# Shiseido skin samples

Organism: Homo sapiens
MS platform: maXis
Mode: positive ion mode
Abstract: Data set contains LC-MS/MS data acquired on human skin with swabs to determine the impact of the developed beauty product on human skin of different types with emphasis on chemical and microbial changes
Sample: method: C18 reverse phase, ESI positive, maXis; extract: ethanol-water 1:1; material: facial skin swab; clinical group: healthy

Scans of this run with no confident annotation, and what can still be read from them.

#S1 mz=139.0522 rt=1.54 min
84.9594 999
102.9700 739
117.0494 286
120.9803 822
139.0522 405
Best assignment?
Reads as inorganic or metal-containing ion.

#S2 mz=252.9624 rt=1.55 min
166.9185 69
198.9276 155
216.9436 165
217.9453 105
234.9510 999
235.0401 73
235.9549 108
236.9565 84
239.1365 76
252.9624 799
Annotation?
Reads as inorganic or metal-containing ion.

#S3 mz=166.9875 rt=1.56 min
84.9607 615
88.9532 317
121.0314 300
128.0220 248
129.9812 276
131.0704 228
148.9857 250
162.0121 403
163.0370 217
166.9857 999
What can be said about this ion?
Reads as inorganic or metal-containing ion. A better scan would help confirm this.

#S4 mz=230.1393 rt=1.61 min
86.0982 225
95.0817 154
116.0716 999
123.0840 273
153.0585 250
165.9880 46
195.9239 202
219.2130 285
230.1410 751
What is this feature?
C11H20NO4+; most likely C11H19NO4 as [M+H]+. No structure assigned. A better scan would help confirm this.
Peaks:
86.0982: C5H12N+
116.0716: C5H10NO2+
230.1410: C11H20NO4+ precursor

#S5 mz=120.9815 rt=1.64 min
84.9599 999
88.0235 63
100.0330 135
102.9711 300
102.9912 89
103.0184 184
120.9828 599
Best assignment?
Mass differences fit H2O to 102.9711, 2 H2O to 84.9599. No confident formula. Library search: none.

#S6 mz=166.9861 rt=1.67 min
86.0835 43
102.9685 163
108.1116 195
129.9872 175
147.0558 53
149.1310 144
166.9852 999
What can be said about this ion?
Reads as inorganic or metal-containing ion. A better scan would help confirm this.

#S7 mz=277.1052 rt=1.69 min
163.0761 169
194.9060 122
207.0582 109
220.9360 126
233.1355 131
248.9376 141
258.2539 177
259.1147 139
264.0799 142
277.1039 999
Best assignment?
The ion is C10H22KO6+. Another ion of the same compound would help confirm this.

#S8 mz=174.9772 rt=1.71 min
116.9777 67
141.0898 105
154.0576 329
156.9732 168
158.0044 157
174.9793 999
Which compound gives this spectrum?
Reads as inorganic or metal-containing ion. A better scan would help confirm this.

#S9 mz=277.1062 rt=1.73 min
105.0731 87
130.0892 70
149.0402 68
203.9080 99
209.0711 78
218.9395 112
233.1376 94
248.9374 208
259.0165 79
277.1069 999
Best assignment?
Best ion formula, uncertain: C10H22KO6+. Another ion of the same compound would help confirm this.

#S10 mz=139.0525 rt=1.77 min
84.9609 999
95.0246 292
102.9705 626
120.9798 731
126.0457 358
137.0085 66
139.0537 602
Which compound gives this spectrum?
Reads as inorganic or metal-containing ion.

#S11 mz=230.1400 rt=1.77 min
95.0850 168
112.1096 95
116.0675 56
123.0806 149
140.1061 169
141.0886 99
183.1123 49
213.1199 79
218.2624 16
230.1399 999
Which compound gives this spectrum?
Best ion formula, uncertain: C11H20NO4+. A better scan would help confirm this.
Peaks:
95.0850: C7H11+
123.0806: C8H11O+
140.1061: C8H14NO+
230.1399: C11H20NO4+ precursor

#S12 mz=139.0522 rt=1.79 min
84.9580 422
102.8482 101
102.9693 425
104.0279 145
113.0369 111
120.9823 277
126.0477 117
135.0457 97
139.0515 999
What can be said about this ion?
Reads as inorganic or metal-containing ion.

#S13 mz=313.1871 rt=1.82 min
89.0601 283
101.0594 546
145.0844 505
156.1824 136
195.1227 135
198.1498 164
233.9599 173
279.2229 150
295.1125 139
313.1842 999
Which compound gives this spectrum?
The ion is C13H29O8+. A better scan would help confirm this.

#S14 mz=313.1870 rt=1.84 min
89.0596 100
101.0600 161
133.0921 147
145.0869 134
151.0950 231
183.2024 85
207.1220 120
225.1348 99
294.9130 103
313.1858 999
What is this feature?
C13H29O8+; most likely C13H28O8 as [M+H]+. No structure assigned. Class: Glycerolipids. A better scan would help confirm this.
Chance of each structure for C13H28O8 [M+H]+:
OCCOCCOCCOCC(O)COCCOCCO (in silico) (9%)
pentaerythritol ethoxylate (3/4 EO/OH), OCCOCC(COCCO)(COCCO)COCCO (5%)
OCCOCCOCCOCCOCC(O)COCCO (in silico) (3%)
something else (83%)
Peaks:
89.0596: C4H9O2+
101.0600: C5H9O2+
145.0869: C7H13O3+
151.0950: C6H15O4+
207.1220: C9H19O5+
225.1348: C9H21O6+
313.1858: C13H29O8+ precursor

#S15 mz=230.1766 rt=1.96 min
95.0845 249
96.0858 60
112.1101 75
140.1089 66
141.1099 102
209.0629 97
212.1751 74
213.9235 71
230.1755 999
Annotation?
Best ion formula, uncertain: C12H24NO3+.

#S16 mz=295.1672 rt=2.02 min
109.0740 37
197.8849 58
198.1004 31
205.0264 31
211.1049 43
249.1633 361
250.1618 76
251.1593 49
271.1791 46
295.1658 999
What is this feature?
Best ion formula, uncertain: C15H23N2O4+. A better scan would help confirm this.

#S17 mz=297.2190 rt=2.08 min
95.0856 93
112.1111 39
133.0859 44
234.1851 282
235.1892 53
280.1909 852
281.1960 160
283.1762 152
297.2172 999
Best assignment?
[M+H]+ of C16H28N2O3, probably NCC1CCC(C(=O)NCC2CCC(C(=O)O)CC2)CC1. Class: Carboxylic acids and derivatives.
Chance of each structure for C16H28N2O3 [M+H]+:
NCC1CCC(C(=O)NCC2CCC(C(=O)O)CC2)CC1 (72%)
something else (28%)
Peaks:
95.0856: C7H11+
112.1111: C7H14N+ (piece *C1CCC(CN)CC1)
234.1851: C15H24NO+
280.1909: C16H26NO3+
297.2172: C16H29N2O3+ precursor

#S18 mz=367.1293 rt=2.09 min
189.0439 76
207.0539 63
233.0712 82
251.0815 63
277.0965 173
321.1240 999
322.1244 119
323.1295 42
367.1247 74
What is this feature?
Mass differences fit CH2O2 to 321.1240. Candidate ion formulas, none certain: C20H19N2O5+ (score 0.85, explains 81%). The first would be C20H18N2O5 as [M+H]+. Under C20H19N2O5+: fragment formulas: 321.1240 C19H17N2O3+, 277.0965 C17H13N2O2+, 251.0815 C15H11N2O2+, 233.0712 C15H9N2O+, 207.0539 C13H7N2O+. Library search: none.

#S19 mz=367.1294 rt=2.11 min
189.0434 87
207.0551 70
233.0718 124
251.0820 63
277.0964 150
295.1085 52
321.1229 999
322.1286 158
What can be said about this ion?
Mass differences fit CH2O2 to 321.1229. Candidate ion formulas, none certain: C20H19N2O5+ (score 0.87, explains 90%). The first would be C20H18N2O5 as [M+H]+. Under C20H19N2O5+: main product ions: 321.1229 C19H17N2O3+, 295.1085 C17H15N2O3+, 277.0964 C17H13N2O2+, 251.0820 C15H11N2O2+, 233.0718 C15H9N2O+, 207.0551 C13H7N2O+. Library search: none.

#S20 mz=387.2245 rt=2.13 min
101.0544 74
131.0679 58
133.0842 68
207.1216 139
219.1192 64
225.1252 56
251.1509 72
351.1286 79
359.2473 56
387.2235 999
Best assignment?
No confident formula. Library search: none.

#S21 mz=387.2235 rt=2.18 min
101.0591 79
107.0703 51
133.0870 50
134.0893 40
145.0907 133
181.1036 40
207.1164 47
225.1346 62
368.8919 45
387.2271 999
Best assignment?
No confident formula. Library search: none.

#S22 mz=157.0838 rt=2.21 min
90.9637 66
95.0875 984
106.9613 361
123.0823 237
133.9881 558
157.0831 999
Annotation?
No confident formula. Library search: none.

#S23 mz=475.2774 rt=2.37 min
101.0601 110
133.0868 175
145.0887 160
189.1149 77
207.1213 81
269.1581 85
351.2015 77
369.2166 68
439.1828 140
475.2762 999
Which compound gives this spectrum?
No confident formula. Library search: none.

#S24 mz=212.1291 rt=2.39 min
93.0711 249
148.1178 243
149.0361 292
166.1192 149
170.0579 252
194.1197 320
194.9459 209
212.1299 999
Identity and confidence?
C11H18NO3+; most likely C11H17NO3 as [M+H]+. No structure assigned.

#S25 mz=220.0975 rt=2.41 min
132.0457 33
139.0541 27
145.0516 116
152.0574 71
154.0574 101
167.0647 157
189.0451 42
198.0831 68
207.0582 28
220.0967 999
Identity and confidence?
Best ion formula, uncertain: C12H14NO3+. A better scan would help confirm this.

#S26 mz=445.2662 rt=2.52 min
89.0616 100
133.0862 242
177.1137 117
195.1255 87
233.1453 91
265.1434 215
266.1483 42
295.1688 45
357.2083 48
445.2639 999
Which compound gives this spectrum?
Best ion formula, uncertain: C19H41O11+. A better scan would help confirm this.

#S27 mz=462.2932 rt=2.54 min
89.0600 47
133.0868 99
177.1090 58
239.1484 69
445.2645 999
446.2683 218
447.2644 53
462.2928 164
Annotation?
C19H44NO11+; most likely C19H40O11 as [M+NH4]+. No structure assigned. Class: Glycerolipids.
Chance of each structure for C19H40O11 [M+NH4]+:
OCCOCCOCCOCCOCCOCC(O)COCCOCCOCCO (in silico) (9%)
OCCOCCOCCOCCOCC(O)COCCOCCOCCOCCO (in silico) (7%)
something else (84%)
Peaks:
89.0600: C4H9O2+
133.0868: C6H13O3+
239.1484: C10H23O6+
445.2645: C19H41O11+
462.2928: C19H44NO11+ precursor

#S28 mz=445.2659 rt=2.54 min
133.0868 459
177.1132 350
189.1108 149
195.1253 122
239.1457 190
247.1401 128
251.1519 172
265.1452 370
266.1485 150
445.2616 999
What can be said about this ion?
The ion is C19H41O11+. A better scan would help confirm this.

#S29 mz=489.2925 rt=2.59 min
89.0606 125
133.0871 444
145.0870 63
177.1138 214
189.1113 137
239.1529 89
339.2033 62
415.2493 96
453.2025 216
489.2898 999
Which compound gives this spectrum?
C21H45O12+; most likely C21H44O12 as [M+H]+. No structure assigned. A better scan would help confirm this.
Peaks:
89.0606: C4H9O2+
133.0871: C6H13O3+
145.0870: C7H13O3+
177.1138: C8H17O4+
189.1113: C9H17O4+
339.2033: C15H31O8+
415.2493: C18H39O10+
489.2898: C21H45O12+ precursor

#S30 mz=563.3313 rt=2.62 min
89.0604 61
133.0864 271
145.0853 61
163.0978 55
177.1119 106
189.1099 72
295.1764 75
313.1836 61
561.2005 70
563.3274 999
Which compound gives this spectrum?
Fragments with one fitting formula: 89.0604 C4H9O2+. Possible markers: 89.0604 (polyethylene glycol unit). No confident formula. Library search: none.

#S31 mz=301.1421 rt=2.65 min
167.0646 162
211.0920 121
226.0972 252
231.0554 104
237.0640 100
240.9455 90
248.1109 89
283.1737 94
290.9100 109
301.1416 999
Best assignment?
Best ion formula, uncertain: C16H22NaO4+. Another ion of the same compound would help confirm this.

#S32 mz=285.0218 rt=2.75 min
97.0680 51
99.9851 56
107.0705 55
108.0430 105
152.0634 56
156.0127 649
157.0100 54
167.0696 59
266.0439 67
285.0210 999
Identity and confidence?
Tentatively Sulfachloropyridazine, Nc1ccc(S(=O)(=O)Nc2ccc(Cl)nn2)cc1 (C10H9ClN4O2S, [M+H]+). Class: Benzene and substituted derivatives.
Chance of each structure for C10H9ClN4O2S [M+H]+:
Sulfachloropyridazine, Nc1ccc(S(=O)(=O)Nc2ccc(Cl)nn2)cc1 (58%)
Sulfaclozine, Nc1ccc(S(=O)(=O)Nc2cncc(Cl)n2)cc1 (34%)
something else (8%)
Peaks:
99.9851: C3H2NOS+
156.0127: C6H6NO2S+
285.0210: C10H10ClN4O2S+ precursor

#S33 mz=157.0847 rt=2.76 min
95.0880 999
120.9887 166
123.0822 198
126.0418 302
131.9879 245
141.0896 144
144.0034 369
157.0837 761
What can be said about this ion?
Mass differences fit CH5N to 126.0418. No confident formula. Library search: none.

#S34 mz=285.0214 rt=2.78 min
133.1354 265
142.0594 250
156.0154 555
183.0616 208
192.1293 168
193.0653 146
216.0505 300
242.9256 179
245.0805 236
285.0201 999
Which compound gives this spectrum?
Best ion formula, uncertain: C10H10ClN4O2S+.
